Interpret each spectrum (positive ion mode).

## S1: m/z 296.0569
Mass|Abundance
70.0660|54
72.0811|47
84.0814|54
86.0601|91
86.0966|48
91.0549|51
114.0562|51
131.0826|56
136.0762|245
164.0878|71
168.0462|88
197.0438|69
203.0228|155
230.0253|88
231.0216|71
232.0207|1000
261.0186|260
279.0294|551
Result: Precursor loses NH3 to 279.0294, H2O + NH3 to 261.0186. Ranked ion formulas (unconfirmed): C11H15NNaO5S+ 0.64. The first would be C11H15NO5S as [M+Na]+. If C11H15NNaO5S+: fragments: 279.0294 C11H12NaO5S+, 197.0438 C9H9O5+, 168.0462 C6H11NNaOS+, 136.0762 C8H10NO+, 114.0562 C5H8NO2+, 91.0549 C7H7+, 86.0966 C5H12N+, 86.0601 C4H8NO+, 84.0814 C5H10N+, 72.0811 C4H10N+, 70.0660 C4H8N+. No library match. RT = 73 s

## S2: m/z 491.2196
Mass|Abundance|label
70.0656|542|C4H8N+
71.0689|32|
72.0813|102|C4H10N+
86.0604|80|C4H8NO+
86.0970|72|C5H12N+
89.1075|54|C4H13N2+
101.0238|85|C4H5O3+
114.0550|50|C5H8NO2+
120.0812|64|C8H10N+
131.0822|79|C5H11N2O2+
136.0404|44|C7H6NO2+
136.0765|80|C8H10NO+
153.0658|34|
154.0508|45|C7H8NO3+
159.0931|31|
164.0354|53|C8H6NO3+
171.0765|144|C7H11N2O3+
181.0621|34|
182.0457|360|C8H8NO4+
183.1507|41|C10H19N2O+
197.1290|39|
225.1239|117|C11H17N2O3+
229.1549|1000|C11H21N2O3+
230.1582|151|
242.1498|68|C11H20N3O3+
244.1300|34|
245.1300|47|C14H17N2O2+
247.1705|47|C16H23O2+
263.0698|115|
263.1393|270|C14H19N2O3+
264.1423|42|
355.1886|44|
369.2065|110|
369.7054|51|
489.2532|54|
491.2153|112|C20H35N4O8S+ (precursor)
Result: Likely formula C20H34N4O8S ([M+H]+, ion C20H35N4O8S+). This scan alone may not settle the call. Estimated probability 0.85. RT = 73 s

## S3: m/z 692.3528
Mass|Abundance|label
70.0655|46|C4H8N+
72.0809|220|C4H10N+
86.0605|189|C4H8NO+
89.1076|191|C4H13N2+
113.0715|100|C5H9N2O+
114.0555|69|C5H8NO2+
131.0820|206|C5H11N2O2+
159.0764|166|C6H11N2O3+
166.1344|45|C9H16N3+
167.1182|319|C9H15N2O+
182.1293|90|C9H16N3O+
184.1447|936|C9H18N3O+
185.1461|135|
191.0668|40|
200.1398|69|C9H18N3O2+
216.0974|34|
229.1613|78|
244.0924|53|C9H14N3O5+
247.1767|180|C10H23N4O3+
269.1609|62|
270.1603|33|
271.1760|144|C12H23N4O3+
272.0884|38|
272.1784|36|
287.1708|45|C12H23N4O4+
313.1151|40|
331.1263|50|
334.2088|134|C13H28N5O5+
348.1517|33|
390.1983|187|
391.2009|43|
402.1974|38|
465.2330|55|
674.3386|74|C28H48N7O12+ (H2O lost)
690.3663|196|
692.3518|1000|C28H50N7O13+ (precursor)
Result: Ion formula probably C28H50N7O13+. Estimated probability 0.61. RT = 89 s

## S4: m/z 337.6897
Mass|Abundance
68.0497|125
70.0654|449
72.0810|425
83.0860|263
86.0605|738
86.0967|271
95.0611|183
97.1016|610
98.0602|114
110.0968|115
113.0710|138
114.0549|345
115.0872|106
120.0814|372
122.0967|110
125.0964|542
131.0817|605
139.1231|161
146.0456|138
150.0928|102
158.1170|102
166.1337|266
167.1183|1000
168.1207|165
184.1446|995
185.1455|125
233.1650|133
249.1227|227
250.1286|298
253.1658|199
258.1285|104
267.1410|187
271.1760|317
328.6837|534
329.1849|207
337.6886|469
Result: Low-mass fragments fit 122.0967 C8H12N+, 120.0814 C8H10N+, 115.0872 C5H11N2O+, 114.0549 C5H8NO2+, 113.0710 C5H9N2O+, 110.0968 C7H12N+, 97.1016 C7H13+, 95.0611 C5H7N2+, 86.0967 C5H12N+, 86.0605 C4H8NO+, 83.0860 C6H11+, 72.0810 C4H10N+, 70.0654 C4H8N+, 68.0497 C4H6N+. Often a marker: 120.0814 (phenylalanine immonium), 86.0967 (leucine or isoleucine immonium), 70.0654 (proline immonium); isomers are possible. No confident formula. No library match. RT = 90 s

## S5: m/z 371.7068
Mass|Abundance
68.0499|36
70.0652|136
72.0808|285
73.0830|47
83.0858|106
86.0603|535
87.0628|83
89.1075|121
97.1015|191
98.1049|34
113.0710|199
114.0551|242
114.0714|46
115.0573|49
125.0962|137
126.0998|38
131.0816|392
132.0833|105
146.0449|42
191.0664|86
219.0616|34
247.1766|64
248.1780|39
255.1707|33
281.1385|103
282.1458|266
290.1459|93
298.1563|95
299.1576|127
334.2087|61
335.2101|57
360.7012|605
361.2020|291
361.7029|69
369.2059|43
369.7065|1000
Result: Low-mass fragments fit 114.0551 C5H8NO2+, 113.0710 C5H9N2O+, 97.1015 C7H13+, 89.1075 C4H13N2+, 86.0603 C4H8NO+, 83.0858 C6H11+, 72.0808 C4H10N+, 70.0652 C4H8N+. No confident formula. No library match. RT = 130 s

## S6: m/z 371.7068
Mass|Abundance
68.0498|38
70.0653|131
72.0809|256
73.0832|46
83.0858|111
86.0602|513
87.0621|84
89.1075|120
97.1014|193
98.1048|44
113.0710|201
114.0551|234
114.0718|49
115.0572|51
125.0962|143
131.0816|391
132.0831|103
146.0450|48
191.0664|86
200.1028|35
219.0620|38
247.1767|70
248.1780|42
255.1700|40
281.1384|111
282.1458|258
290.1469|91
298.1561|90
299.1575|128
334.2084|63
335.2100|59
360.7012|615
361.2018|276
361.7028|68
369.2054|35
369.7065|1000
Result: Low-mass fragments fit 114.0551 C5H8NO2+, 113.0710 C5H9N2O+, 97.1014 C7H13+, 89.1075 C4H13N2+, 86.0602 C4H8NO+, 83.0858 C6H11+, 72.0809 C4H10N+, 70.0653 C4H8N+. No confident formula. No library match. RT = 152 s

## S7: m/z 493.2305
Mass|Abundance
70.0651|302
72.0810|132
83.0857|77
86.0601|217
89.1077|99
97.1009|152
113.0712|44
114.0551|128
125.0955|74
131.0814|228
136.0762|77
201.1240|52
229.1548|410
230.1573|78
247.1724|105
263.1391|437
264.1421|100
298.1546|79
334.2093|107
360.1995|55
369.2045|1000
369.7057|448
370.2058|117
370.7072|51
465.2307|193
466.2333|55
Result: Low-mass fragments fit 114.0551 C5H8NO2+, 97.1009 C7H13+, 89.1077 C4H13N2+, 86.0601 C4H8NO+, 83.0857 C6H11+, 72.0810 C4H10N+, 70.0651 C4H8N+. Often a marker: 70.0651 (proline immonium); isomers are possible. No confident formula. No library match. RT = 179 s

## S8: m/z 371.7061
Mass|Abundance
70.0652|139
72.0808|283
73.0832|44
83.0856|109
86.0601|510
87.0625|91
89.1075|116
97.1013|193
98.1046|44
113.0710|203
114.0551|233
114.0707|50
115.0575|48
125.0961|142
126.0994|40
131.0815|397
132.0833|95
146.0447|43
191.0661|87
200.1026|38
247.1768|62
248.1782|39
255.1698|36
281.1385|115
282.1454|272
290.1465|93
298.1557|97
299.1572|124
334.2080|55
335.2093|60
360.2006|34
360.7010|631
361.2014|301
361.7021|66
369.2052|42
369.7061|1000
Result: Low-mass fragments fit 114.0551 C5H8NO2+, 113.0710 C5H9N2O+, 97.1013 C7H13+, 89.1075 C4H13N2+, 86.0601 C4H8NO+, 83.0856 C6H11+, 72.0808 C4H10N+, 70.0652 C4H8N+. No confident formula. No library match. RT = 182 s

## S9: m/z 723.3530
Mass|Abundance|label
70.0651|49|C4H8N+
72.0808|123|C4H10N+
86.0601|60|C4H8NO+
89.1074|98|C4H13N2+
98.0596|30|C5H8NO+
117.0660|47|C4H9N2O2+
131.0814|110|C5H11N2O2+
159.0764|236|C6H11N2O3+
167.1180|38|C9H15N2O+
184.1442|147|C9H18N3O+
185.0922|36|C8H13N2O3+
185.1460|46|
191.0667|48|
201.0496|34|
216.1348|37|C9H18N3O3+
217.0826|53|
219.0614|47|
231.1814|43|C10H23N4O2+
233.1605|212|C9H21N4O3+
234.1613|35|
255.1341|43|
272.0874|62|
273.1439|56|
318.2133|41|C13H28N5O4+
320.1931|177|C12H26N5O5+
321.1938|37|
331.1594|28|
345.1053|31|
386.1557|31|
428.2136|39|
437.2040|30|
449.2345|27|
451.2152|70|
720.3787|41|
721.4016|207|
723.3513|1000|C28H51N8O14+ (precursor)
Result: Ion formula probably C28H51N8O14+. Estimated probability 0.67. RT = 223 s

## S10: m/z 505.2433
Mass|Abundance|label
70.0652|282|C4H8N+
72.0806|82|C4H10N+
83.0857|60|C6H11+
86.0598|231|C4H8NO+
86.0969|77|C5H12N+
89.1072|92|C4H13N2+
97.1016|75|C7H13+
114.0549|184|C5H8NO2+
116.0708|138|C5H10NO2+
125.0957|68|C8H13O+
131.0815|448|C5H11N2O2+
133.0494|75|C5H9O4+
136.0755|115|C8H10NO+
141.0408|414|C4H5N4O2+
149.0924|84|C5H13N2O3+
169.1332|56|C9H17N2O+
197.1298|65|
229.1550|678|C11H21N2O3+
230.1581|95|
247.1766|59|C10H23N4O3+
249.1585|51|C14H21N2O2+
257.0526|81|
273.0836|56|
273.1812|64|C13H25N2O4+
275.1592|45|C12H23N2O5+
291.1911|1000|C13H27N2O5+
292.1941|198|
334.2094|74|
369.2046|771|
369.7064|298|
370.2057|121|
377.2033|100|C15H34KN2O6+
377.7063|77|
439.2202|138|C20H36KN2O6+ (C3H2N2 lost)
439.7257|68|
465.2304|106|
Result: Ion formula probably C23H38KN4O6+. Another ion of the same compound would help confirm this. Estimated probability 0.72. RT = 260 s

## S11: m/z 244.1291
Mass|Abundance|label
70.0650|653|C4H8N+
86.0604|86|C4H8NO+
98.0603|211|C5H8NO+
120.0807|1000|C8H10N+
130.0489|184|C5H8NO3+
147.0764|209|C5H11N2O3+ (C5H7NO lost)
154.0739|718|C7H10N2O2+•
172.1126|111|
217.1333|119|
244.1296|333|C10H18N3O4+ (precursor)
Result: Ion formula probably C10H18N3O4+. Possibly formed in the source. Estimated probability 0.72. RT = 263 s

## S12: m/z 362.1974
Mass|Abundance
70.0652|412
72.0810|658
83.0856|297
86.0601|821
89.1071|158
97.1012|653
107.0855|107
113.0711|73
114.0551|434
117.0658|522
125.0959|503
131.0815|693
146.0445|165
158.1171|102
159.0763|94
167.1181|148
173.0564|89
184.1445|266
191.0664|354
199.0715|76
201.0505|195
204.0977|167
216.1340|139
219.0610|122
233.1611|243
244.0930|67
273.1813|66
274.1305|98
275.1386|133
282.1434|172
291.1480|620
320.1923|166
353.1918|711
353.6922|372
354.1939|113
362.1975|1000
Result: Low-mass fragments fit 159.0763 C6H11N2O3+, 114.0551 C5H8NO2+, 113.0711 C5H9N2O+, 107.0855 C8H11+, 97.1012 C7H13+, 89.1071 C4H13N2+, 86.0601 C4H8NO+, 83.0856 C6H11+, 72.0810 C4H10N+, 70.0652 C4H8N+. Often a marker: 70.0652 (proline immonium); isomers are possible. No confident formula. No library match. RT = 265 s

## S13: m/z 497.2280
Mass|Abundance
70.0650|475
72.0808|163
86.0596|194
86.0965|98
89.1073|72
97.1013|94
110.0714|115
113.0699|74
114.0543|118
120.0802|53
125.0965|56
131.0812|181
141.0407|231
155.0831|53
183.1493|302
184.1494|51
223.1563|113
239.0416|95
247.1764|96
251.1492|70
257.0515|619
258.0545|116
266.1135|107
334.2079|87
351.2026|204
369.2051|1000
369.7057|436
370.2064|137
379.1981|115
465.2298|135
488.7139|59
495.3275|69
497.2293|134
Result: Low-mass fragments fit 131.0812 C5H11N2O2+, 97.1013 C7H13+, 89.1073 C4H13N2+, 86.0965 C5H12N+, 86.0596 C4H8NO+, 72.0808 C4H10N+, 70.0650 C4H8N+. Often a marker: 70.0650 (proline immonium); isomers are possible. No confident formula. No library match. RT = 266 s

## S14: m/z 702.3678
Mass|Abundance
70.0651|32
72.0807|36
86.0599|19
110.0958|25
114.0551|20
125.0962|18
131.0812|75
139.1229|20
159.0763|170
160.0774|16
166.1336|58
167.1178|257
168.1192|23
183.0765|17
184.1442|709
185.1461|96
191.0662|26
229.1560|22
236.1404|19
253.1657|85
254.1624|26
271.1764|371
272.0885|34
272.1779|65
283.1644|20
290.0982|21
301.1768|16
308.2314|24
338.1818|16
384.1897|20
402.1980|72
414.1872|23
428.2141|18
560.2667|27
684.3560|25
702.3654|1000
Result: Low-mass fragments fit 159.0763 C6H11N2O3+, 131.0812 C5H11N2O2+, 72.0807 C4H10N+. No confident formula. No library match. RT = 269 s

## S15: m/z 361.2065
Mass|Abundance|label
68.0496|99|C4H6N+
70.0654|351|C4H8N+
72.0809|608|C4H10N+
83.0853|136|C6H11+
86.0602|1000|C4H8NO+
89.1073|189|C4H13N2+
97.1013|397|C7H13+
98.0602|96|C5H8NO+
109.1010|78|C8H13+
113.0711|328|C5H9N2O+
114.0552|489|C5H8NO2+
117.0656|99|C4H9N2O2+
125.0962|267|C8H13O+
127.1115|426|C8H15O+
131.0816|865|C5H11N2O2+
146.0453|93|C5H8NO4+
155.0816|77|C7H11N2O2+
159.0765|157|C6H11N2O3+
167.1182|263|C9H15N2O+
173.0555|87|C6H9N2O4+
184.1448|333|C9H18N3O+
191.0667|203|C6H11N2O5+
219.0621|74|C7H11N2O6+
247.1768|93|C10H23N4O3+
257.1872|108|C13H25N2O3+
281.1378|109|
282.1449|107|C13H20N3O4+ (C2H9NO2 lost)
289.1509|245|C11H21N4O5+ (C4H8O lost)
291.1482|88|
298.1559|309|
334.2095|105|
342.6823|122|
351.6896|79|
352.1956|96|
353.1922|137|
361.2081|662|C15H29N4O6+ (precursor)
Result: Ion formula probably C15H29N4O6+. This spectrum alone may not be enough to confirm it. Estimated probability 0.75. RT = 271 s.
Chance of each structure for C15H28N4O6 [M+H]+: 0.15 Ile-Gln-Thr, CCC(C)C(N)C(=O)NC(CCC(N)=O)C(=O)NC(C(=O)O)C(C)O; 0.05 Leu-Gln-Thr, CC(C)CC(N)C(=O)NC(CCC(N)=O)C(=O)NC(C(=O)O)C(C)O; 0.80 not listed

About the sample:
Organism or sample type: Burkholderia cenocepacia
Mass spectrometer: impact II
Medium: M9 minimal medium
Strain: K56-2
Method: positive mode, impact II
Genotype: hmgA mutant (pyomelanin-producing)
Extract: C18 SPE
Dataset: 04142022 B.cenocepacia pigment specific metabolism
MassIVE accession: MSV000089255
